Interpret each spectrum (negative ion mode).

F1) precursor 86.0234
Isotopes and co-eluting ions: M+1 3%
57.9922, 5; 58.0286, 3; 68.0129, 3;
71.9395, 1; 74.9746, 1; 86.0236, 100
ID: Mass differences fit H2O to 68.0129, CO to 58.0286, C2H4 to 57.9922. By mass alone: 68.0129 C3H2NO-, 58.0286 C2H4NO-. No formula scored well. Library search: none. Elutes at 1443 s. CE 35.

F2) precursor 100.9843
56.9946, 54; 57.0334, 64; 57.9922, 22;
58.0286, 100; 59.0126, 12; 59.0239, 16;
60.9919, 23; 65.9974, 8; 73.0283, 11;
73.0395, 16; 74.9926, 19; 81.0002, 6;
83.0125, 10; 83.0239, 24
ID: Mass differences fit CO2 to 56.9946. No formula scored well. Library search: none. The spectrum may be mixed. Elutes at 1436 s. CE 35.

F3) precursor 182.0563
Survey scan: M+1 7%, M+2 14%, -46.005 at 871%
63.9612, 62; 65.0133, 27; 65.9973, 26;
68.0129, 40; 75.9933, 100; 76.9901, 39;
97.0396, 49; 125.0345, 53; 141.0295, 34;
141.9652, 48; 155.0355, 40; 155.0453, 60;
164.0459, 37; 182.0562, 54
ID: By mass alone: 97.0396 C4H5N2O-, 68.0129 C3H2NO-. No formula scored well. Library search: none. Elutes at 1441 s. CE 35.

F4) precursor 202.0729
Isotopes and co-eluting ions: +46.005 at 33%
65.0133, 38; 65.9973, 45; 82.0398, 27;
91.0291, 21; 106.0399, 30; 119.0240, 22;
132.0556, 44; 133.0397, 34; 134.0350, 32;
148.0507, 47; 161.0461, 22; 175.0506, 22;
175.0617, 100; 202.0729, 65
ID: Ion formula probably C9H8N5O-. Elutes at 1450 s. CE 35.
Peaks: m/z 202.0729 C9H8N5O- (precursor); m/z 175.0617 C8H7N4O- (HCN lost); m/z 161.0461 C7H5N4O- (C2H3N lost); m/z 148.0507 C7H6N3O- (C2H2N2 lost); m/z 134.0350 C6H4N3O- (C3H4N2 lost); m/z 133.0397 C7H5N2O- (C2H3N3 lost); m/z 132.0556 C7H6N3- (C2H2N2O lost); m/z 106.0399 C5H4N3- (C4H4N2O lost); m/z 91.0291 C5H3N2- (C4H5N3O lost); m/z 82.0398 C3H4N3- (C6H4N2O lost); m/z 65.9973 C3NO- (C6H8N4 lost); m/z 65.0133 C3HN2- (C6H7N3O lost)

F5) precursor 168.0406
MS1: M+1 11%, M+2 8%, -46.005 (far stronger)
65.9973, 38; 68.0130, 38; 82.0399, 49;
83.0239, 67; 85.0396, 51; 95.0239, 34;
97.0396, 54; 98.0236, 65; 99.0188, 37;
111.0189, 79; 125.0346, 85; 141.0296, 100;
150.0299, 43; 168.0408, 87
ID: Ion formula probably C6H6N3O3-. Elutes at 1438 s. CE 35.
Peaks: m/z 168.0408 C6H6N3O3- (precursor); m/z 150.0299 C6H4N3O2- (H2O lost); m/z 141.0296 C5H5N2O3- (HCN lost); m/z 125.0346 C5H5N2O2- (HNCO lost); m/z 111.0189 C4H3N2O2- (C2H3NO lost); m/z 99.0188 C3H3N2O2- (C3H3NO lost); m/z 98.0236 C4H4NO2- (C2H2N2O lost); m/z 97.0396 C4H5N2O- (C2HNO2 lost); m/z 95.0239 C4H3N2O- (C2H3NO2 lost); m/z 85.0396 C3H5N2O- (C3HNO2 lost); m/z 83.0239 C3H3N2O- (C3H3NO2 lost); m/z 82.0399 C3H4N3- (C3H2O3 lost); m/z 68.0130 C3H2NO- (C3H4N2O2 lost); m/z 65.9973 C3NO- (C3H6N2O2 lost)

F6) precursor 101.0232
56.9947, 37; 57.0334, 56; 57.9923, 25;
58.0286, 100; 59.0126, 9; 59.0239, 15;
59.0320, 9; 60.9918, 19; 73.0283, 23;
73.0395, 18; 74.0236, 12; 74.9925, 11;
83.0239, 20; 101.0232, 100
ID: Composition C4H5O3-; not identified further. The spectrum may be mixed. Elutes at 1448 s. CE 35.

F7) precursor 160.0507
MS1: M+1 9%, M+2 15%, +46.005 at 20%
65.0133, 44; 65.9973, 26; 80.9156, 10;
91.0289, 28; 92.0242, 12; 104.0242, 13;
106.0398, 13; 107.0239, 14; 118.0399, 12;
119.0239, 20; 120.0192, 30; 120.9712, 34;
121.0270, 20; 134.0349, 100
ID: Mass differences fit C2H2O to 118.0399. By mass alone: 91.0289 C5H3N2-. No formula scored well. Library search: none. Elutes at 1442 s. CE 35.

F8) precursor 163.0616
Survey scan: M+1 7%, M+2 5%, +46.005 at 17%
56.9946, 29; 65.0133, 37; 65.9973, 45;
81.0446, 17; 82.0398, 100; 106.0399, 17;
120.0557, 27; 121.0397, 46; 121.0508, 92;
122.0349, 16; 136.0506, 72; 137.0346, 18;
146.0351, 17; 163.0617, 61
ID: Ion formula probably C7H7N4O-. This spectrum alone may not be enough to confirm it. Elutes at 1447 s. CE 35.
Ranked candidates for C7H8N4O [M-H]-: 0.07 2,5-dimethyl-1H-[1,2,4]triazolo[1,5-a]pyrimidin-7-one, Cc1cc(=O)n2[nH]c(C)nc2n1; 0.03 N-(4-cyano-1-methylpyrazol-5-yl)acetamide, CC(=O)Nc1c(C#N)cnn1C; 0.90 other
Peaks: m/z 163.0617 C7H7N4O- (precursor); m/z 146.0351 C7H4N3O- (NH3 lost); m/z 136.0506 C6H6N3O- (HCN lost); m/z 122.0349 C5H4N3O- (C2H3N lost); m/z 121.0508 C5H5N4- (C2H2O lost); m/z 121.0397 C6H5N2O- (CH2N2 lost); m/z 120.0557 C6H6N3- (HNCO lost); m/z 106.0399 C5H4N3- (C2H3NO lost); m/z 82.0398 C3H4N3- (C4H3NO lost); m/z 81.0446 C4H5N2- (C3H2N2O lost); m/z 65.9973 C3NO- (C4H7N3 lost); m/z 65.0133 C3HN2- (C4H6N2O lost)

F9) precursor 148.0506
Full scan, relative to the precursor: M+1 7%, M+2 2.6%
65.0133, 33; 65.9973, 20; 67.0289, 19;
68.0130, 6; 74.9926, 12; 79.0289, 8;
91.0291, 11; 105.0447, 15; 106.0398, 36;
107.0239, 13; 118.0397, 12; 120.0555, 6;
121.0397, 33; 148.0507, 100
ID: Ion formula probably C7H6N3O-. May be an in-source fragment. Elutes at 1445 s. CE 35.
Peaks: m/z 148.0507 C7H6N3O- (precursor); m/z 121.0397 C6H5N2O- (HCN lost); m/z 120.0555 C6H6N3- (CO lost); m/z 118.0397 C6H4N3- (CH2O lost); m/z 107.0239 C5H3N2O- (C2H3N lost); m/z 106.0398 C5H4N3- (C2H2O lost); m/z 105.0447 C6H5N2- (HNCO lost); m/z 91.0291 C5H3N2- (C2H3NO lost); m/z 79.0289 C4H3N2- (C3H3NO lost); m/z 68.0130 C3H2NO- (C4H4N2 lost); m/z 67.0289 C3H3N2- (C4H3NO lost); m/z 65.9973 C3NO- (C4H6N2 lost); m/z 65.0133 C3HN2- (C4H5NO lost)

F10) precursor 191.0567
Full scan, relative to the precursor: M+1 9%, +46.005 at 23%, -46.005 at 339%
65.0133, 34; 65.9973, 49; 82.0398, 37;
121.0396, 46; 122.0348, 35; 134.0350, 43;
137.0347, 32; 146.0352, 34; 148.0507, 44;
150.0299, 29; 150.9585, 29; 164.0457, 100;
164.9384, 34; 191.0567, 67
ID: Ion formula probably C8H7N4O2-. Another ion of the same compound would help confirm this. Elutes at 1443 s. CE 35.
Peaks: m/z 191.0567 C8H7N4O2- (precursor); m/z 164.0457 C7H6N3O2- (HCN lost); m/z 150.0299 C6H4N3O2- (C2H3N lost); m/z 148.0507 C7H6N3O- (HNCO lost); m/z 146.0352 C7H4N3O- (CH3NO lost); m/z 137.0347 C6H5N2O2- (C2H2N2 lost); m/z 134.0350 C6H4N3O- (C2H3NO lost); m/z 122.0348 C5H4N3O- (C3H3NO lost); m/z 121.0396 C6H5N2O- (C2H2N2O lost); m/z 82.0398 C3H4N3- (C5H3NO2 lost); m/z 65.9973 C3NO- (C5H7N3O lost); m/z 65.0133 C3HN2- (C5H6N2O2 lost)

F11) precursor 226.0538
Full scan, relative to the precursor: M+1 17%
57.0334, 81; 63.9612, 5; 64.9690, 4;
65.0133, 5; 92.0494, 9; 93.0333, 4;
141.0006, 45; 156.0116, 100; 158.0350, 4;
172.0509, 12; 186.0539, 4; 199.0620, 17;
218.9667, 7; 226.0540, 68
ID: Tentatively N-(3-oxobutyl)benzenesulfonamide, CC(=O)CCNS(=O)(=O)c1ccccc1 (C10H13NO3S, [M-H]-). Class: Benzene and substituted derivatives. Elutes at 1433 s. CE 35.
Ranked candidates for C10H13NO3S [M-H]-: 0.52 N-(3-oxobutyl)benzenesulfonamide, CC(=O)CCNS(=O)(=O)c1ccccc1; 0.03 CC(C=O)CNS(=O)(=O)c1ccccc1 (in silico); 0.45 other
Peaks: m/z 226.0540 C10H12NO3S- (precursor); m/z 156.0116 C6H6NO2S- (C4H6O lost); m/z 141.0006 C6H5O2S- (C4H7NO lost); m/z 93.0333 C6H5O- (C4H7NO2S lost); m/z 92.0494 C6H6N- (C4H6O3S lost); m/z 57.0334 C3H5O- (C7H7NO2S lost)

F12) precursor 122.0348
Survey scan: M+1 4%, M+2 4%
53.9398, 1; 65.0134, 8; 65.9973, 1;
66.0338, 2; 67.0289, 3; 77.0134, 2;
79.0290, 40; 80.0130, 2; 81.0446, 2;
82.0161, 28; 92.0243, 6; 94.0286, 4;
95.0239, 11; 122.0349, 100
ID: Ion C5H4N3O-, likely [M-H]- of C5H5N3O; structure open. This scan alone may not settle the call. Elutes at 1438 s. CE 35.
Peaks: m/z 122.0349 C5H4N3O- (precursor); m/z 95.0239 C4H3N2O- (HCN lost); m/z 92.0243 C4H2N3- (CH2O lost); m/z 82.0161 C3H2N2O-•; m/z 80.0130 C4H2NO- (CH2N2 lost); m/z 79.0290 C4H3N2- (HNCO lost); m/z 77.0134 C4HN2- (CH3NO lost); m/z 67.0289 C3H3N2- (C2HNO lost); m/z 66.0338 C4H4N- (CN2O lost); m/z 65.0134 C3HN2- (C2H3NO lost)

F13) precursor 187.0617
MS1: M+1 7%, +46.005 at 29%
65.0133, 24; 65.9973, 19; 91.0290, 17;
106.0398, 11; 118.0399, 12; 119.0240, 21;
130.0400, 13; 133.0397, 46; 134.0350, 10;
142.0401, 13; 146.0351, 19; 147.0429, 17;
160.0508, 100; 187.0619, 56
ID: Ion formula probably C9H7N4O-. May be an in-source fragment. Elutes at 1446 s. CE 35.
Peaks: m/z 187.0619 C9H7N4O- (precursor); m/z 160.0508 C8H6N3O- (HCN lost); m/z 147.0429 C7H5N3O-•; m/z 146.0351 C7H4N3O- (C2H3N lost); m/z 134.0350 C6H4N3O- (C3H3N lost); m/z 133.0397 C7H5N2O- (C2H2N2 lost); m/z 130.0400 C7H4N3- (C2H3NO lost); m/z 118.0399 C6H4N3- (C3H3NO lost); m/z 106.0398 C5H4N3- (C4H3NO lost); m/z 91.0290 C5H3N2- (C4H4N2O lost); m/z 65.9973 C3NO- (C6H7N3 lost); m/z 65.0133 C3HN2- (C6H6N2O lost)

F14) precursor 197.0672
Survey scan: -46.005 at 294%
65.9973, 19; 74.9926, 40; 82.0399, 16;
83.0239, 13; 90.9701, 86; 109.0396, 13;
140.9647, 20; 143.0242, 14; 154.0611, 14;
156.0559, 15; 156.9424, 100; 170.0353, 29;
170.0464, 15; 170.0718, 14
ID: Mass differences fit HNCO to 154.0611. By mass alone: 109.0396 C5H5N2O-, 83.0239 C3H3N2O-. No formula scored well. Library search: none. Elutes at 1445 s. CE 35.

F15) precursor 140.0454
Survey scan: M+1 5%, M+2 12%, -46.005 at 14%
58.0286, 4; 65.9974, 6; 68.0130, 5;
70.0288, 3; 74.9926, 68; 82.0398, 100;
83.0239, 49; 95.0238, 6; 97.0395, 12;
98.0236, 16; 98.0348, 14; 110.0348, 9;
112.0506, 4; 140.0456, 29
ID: Mass differences fit C2H2O to 98.0348, HNCO to 97.0395. By mass alone: 98.0236 C4H4NO2-, 97.0395 C4H5N2O-, 95.0238 C4H3N2O-, 83.0239 C3H3N2O-, 68.0130 C3H2NO-. No formula scored well. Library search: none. Elutes at 1436 s. CE 35.

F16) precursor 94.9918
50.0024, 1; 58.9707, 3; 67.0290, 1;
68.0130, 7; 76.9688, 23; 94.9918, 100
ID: Mass differences fit 2 H2O to 58.9707. No formula scored well. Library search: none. Elutes at 1437 s. CE 35.

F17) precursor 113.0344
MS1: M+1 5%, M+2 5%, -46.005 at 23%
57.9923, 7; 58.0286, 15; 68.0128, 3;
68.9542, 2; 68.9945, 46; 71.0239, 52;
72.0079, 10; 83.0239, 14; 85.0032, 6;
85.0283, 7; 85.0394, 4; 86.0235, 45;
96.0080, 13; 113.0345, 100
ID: Mass differences fit NH3 to 96.0080, HCN to 86.0235, CH2O to 83.0239, C2H2O to 71.0239. By mass alone: 96.0080 C4H2NO2-, 86.0235 C3H4NO2-, 85.0394 C3H5N2O-, 85.0283 C4H5O2-, 83.0239 C3H3N2O-, 72.0079 C2H2NO2-, 71.0239 C2H3N2O-, 68.0128 C3H2NO-, 58.0286 C2H4NO-. No formula scored well. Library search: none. Elutes at 1435 s. CE 35.

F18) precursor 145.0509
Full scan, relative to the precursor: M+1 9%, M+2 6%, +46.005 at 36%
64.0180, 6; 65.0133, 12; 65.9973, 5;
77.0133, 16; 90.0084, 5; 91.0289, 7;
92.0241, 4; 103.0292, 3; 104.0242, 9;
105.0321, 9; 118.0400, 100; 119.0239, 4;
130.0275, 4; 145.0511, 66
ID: Ion C7H5N4-, likely [M-H]- of C7H6N4; structure open. Elutes at 1439 s. CE 35.
Peaks: m/z 145.0511 C7H5N4- (precursor); m/z 118.0400 C6H4N3- (HCN lost); m/z 91.0289 C5H3N2- (C2H2N2 lost); m/z 90.0084 C4N3- (C3H5N lost); m/z 77.0133 C4HN2- (C3H4N2 lost); m/z 65.0133 C3HN2- (C4H4N2 lost); m/z 64.0180 C4H2N- (C3H3N3 lost)

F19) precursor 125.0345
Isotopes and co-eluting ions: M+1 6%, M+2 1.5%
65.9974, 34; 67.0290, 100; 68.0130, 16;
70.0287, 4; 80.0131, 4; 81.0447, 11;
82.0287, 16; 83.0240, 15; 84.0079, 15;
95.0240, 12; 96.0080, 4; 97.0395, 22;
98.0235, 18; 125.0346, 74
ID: Ion formula probably C5H5N2O2-. Another ion of the same compound would help confirm this. Elutes at 1443 s. CE 35.
Peaks: m/z 125.0346 C5H5N2O2- (precursor); m/z 98.0235 C4H4NO2- (HCN lost); m/z 97.0395 C4H5N2O- (CO lost); m/z 96.0080 C4H2NO2- (CH3N lost); m/z 95.0240 C4H3N2O- (CH2O lost); m/z 84.0079 C3H2NO2- (C2H3N lost); m/z 83.0240 C3H3N2O- (C2H2O lost); m/z 82.0287 C4H4NO- (HNCO lost); m/z 81.0447 C4H5N2- (CO2 lost); m/z 80.0131 C4H2NO- (CH3NO lost); m/z 68.0130 C3H2NO- (C2H3NO lost); m/z 67.0290 C3H3N2- (C2H2O2 lost); m/z 65.9974 C3NO- (C2H5NO lost)

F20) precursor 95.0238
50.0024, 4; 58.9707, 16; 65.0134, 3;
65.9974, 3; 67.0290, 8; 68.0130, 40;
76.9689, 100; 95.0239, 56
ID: Mass differences fit HCN to 68.0130. By mass alone: 68.0130 C3H2NO-, 67.0290 C3H3N2-. No formula scored well. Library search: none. The spectrum may be mixed. Elutes at 1448 s. CE 35.

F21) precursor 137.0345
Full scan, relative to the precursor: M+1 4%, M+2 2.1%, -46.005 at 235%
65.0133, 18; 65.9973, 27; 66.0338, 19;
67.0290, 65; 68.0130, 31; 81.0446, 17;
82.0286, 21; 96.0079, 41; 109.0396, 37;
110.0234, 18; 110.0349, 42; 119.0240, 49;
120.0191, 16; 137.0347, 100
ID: Mass differences fit H2O to 119.0240, HCN to 110.0234, CO to 109.0396. By mass alone: 110.0234 C5H4NO2-, 109.0396 C5H5N2O-, 96.0079 C4H2NO2-, 82.0286 C4H4NO-, 81.0446 C4H5N2-, 68.0130 C3H2NO-, 67.0290 C3H3N2-, 66.0338 C4H4N-. No formula scored well. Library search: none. Elutes at 1435 s. CE 35.

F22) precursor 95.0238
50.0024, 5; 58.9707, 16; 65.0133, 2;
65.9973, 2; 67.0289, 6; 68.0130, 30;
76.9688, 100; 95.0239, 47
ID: Mass differences fit HCN to 68.0130. By mass alone: 68.0130 C3H2NO-, 67.0289 C3H3N2-. No formula scored well. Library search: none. The spectrum may be mixed. Elutes at 1435 s. CE 35.

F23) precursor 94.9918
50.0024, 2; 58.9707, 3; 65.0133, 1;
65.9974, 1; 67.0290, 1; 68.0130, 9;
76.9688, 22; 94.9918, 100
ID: Mass differences fit 2 H2O to 58.9707. No formula scored well. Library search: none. Elutes at 1448 s. CE 35.

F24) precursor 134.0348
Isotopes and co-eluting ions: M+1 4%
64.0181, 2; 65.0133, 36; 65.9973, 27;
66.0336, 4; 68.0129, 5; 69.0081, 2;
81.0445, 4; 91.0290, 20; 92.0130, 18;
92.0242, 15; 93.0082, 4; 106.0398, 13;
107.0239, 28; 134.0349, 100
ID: Ion formula probably C6H4N3O-. May be an in-source fragment. Elutes at 1445 s. CE 35.
Peaks: m/z 134.0349 C6H4N3O- (precursor); m/z 107.0239 C5H3N2O- (HCN lost); m/z 106.0398 C5H4N3- (CO lost); m/z 93.0082 C4HN2O- (C2H3N lost); m/z 92.0242 C4H2N3- (C2H2O lost); m/z 91.0290 C5H3N2- (HNCO lost); m/z 69.0081 C2HN2O- (C4H3N lost); m/z 68.0129 C3H2NO- (C3H2N2 lost); m/z 66.0336 C4H4N- (C2N2O lost); m/z 65.9973 C3NO- (C3H4N2 lost); m/z 65.0133 C3HN2- (C3H3NO lost); m/z 64.0181 C4H2N- (C2H2N2O lost)

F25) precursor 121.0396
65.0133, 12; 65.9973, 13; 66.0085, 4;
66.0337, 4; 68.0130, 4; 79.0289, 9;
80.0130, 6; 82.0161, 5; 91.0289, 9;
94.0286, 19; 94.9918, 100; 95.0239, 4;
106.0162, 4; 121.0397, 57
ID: By mass alone: 91.0289 C5H3N2-, 80.0130 C4H2NO-, 79.0289 C4H3N2-. No formula scored well. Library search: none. The spectrum may be mixed. Elutes at 1437 s. CE 35.

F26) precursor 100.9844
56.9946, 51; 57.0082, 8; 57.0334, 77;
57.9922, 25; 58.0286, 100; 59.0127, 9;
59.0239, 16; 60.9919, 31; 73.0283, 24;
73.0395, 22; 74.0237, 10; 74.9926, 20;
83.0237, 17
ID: Mass differences fit CO2 to 56.9946. No formula scored well. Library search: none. The spectrum may be mixed. Elutes at 1447 s. CE 35.

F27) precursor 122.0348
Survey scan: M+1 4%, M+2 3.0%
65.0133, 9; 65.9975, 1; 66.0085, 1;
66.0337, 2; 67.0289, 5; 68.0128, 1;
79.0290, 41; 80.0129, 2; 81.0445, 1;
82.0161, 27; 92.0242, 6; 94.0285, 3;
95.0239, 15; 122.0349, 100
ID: Ion C5H4N3O-, likely [M-H]- of C5H5N3O; structure open. This scan alone may not settle the call. Elutes at 1449 s. CE 35.
Peaks: m/z 122.0349 C5H4N3O- (precursor); m/z 95.0239 C4H3N2O- (HCN lost); m/z 92.0242 C4H2N3- (CH2O lost); m/z 82.0161 C3H2N2O-•; m/z 80.0129 C4H2NO- (CH2N2 lost); m/z 79.0290 C4H3N2- (HNCO lost); m/z 67.0289 C3H3N2- (C2HNO lost); m/z 66.0337 C4H4N- (CN2O lost); m/z 65.0133 C3HN2- (C2H3NO lost)

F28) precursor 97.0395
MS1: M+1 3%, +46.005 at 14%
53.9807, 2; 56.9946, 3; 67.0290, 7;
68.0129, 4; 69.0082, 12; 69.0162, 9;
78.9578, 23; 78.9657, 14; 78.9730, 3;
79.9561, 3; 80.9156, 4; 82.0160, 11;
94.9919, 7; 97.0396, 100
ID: Mass differences fit C2H4 to 69.0082, CH2O to 67.0290. By mass alone: 69.0082 C2HN2O-, 68.0129 C3H2NO-, 67.0290 C3H3N2-. No formula scored well. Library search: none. Elutes at 1449 s. CE 35.

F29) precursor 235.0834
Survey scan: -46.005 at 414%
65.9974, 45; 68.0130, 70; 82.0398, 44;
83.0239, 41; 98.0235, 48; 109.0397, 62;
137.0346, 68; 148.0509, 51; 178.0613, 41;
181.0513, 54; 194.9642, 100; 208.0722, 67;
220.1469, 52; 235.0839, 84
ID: Mass differences fit 3 H2O to 181.0513. By mass alone: 98.0235 C4H4NO2-, 83.0239 C3H3N2O-, 68.0130 C3H2NO-. No formula scored well. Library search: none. Elutes at 1446 s. CE 35.

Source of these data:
MS platform: Q Exactive
Study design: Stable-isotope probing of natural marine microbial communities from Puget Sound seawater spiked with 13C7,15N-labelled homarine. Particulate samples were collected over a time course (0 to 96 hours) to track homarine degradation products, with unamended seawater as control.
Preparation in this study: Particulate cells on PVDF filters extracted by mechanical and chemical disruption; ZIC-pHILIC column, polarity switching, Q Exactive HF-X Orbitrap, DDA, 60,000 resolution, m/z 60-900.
Sample: material: standard mix of compounds in water; method: HILIC negative mode DDA; run type: standard; sample source: Standards
Dataset: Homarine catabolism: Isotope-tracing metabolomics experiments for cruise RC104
